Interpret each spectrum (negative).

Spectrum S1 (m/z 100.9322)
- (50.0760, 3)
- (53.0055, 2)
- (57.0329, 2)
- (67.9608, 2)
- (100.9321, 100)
Reads as inorganic or metal-containing ion. This scan alone may not settle the call. Observed at 35.6 min. Energy setting: 21.5.

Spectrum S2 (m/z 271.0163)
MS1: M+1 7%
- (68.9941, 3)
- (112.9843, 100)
Reads as inorganic or metal-containing ion. Observed at 35.6 min. Energy setting: 21.5.

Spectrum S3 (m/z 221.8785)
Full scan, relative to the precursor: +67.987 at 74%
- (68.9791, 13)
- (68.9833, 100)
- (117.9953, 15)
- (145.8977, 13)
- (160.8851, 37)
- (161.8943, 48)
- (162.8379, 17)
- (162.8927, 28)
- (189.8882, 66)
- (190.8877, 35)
Reads as inorganic or metal-containing ion. Observed at 35.6 min. Energy setting: 21.5.

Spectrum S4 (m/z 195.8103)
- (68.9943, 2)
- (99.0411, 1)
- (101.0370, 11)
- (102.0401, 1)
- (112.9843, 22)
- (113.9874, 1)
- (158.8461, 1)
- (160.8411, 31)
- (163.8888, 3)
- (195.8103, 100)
Reads as inorganic or metal-containing ion. Observed at 35.6 min. Energy setting: 21.5.

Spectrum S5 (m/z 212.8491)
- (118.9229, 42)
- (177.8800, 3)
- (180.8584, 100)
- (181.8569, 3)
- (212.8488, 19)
Reads as inorganic or metal-containing ion. The spectrum may be mixed. Observed at 35.6 min. Energy setting: 21.5.

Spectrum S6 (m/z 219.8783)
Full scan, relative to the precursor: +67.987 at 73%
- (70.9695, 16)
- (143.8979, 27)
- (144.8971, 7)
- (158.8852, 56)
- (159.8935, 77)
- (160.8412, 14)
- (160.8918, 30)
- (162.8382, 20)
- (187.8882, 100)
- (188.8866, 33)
Reads as inorganic or metal-containing ion. Observed at 35.6 min. Energy setting: 21.5.

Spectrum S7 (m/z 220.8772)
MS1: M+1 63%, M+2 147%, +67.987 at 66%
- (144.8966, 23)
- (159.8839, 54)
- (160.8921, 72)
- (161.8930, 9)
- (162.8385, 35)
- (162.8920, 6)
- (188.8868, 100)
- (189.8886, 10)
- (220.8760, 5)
Reads as inorganic or metal-containing ion. Observed at 35.6 min. Energy setting: 21.5.

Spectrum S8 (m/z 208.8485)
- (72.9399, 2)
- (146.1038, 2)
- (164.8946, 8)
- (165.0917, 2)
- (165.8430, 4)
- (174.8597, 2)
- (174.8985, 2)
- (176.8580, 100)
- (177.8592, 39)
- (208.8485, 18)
Reads as inorganic or metal-containing ion. Observed at 35.6 min. Energy setting: 21.5.

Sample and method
Organism or sample type: Solanum lycopersicum
Instrument: Thermo Q Exactive Plus Orbitrap
Preparation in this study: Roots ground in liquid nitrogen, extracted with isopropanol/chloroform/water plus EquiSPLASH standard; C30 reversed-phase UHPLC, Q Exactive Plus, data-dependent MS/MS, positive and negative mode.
Treatment: hypoxia (48 h waterlogging)
Material: roots
Method: C30 reversed phase, negative mode
Extract: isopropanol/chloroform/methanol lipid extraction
Strain: Moneymaker
Project: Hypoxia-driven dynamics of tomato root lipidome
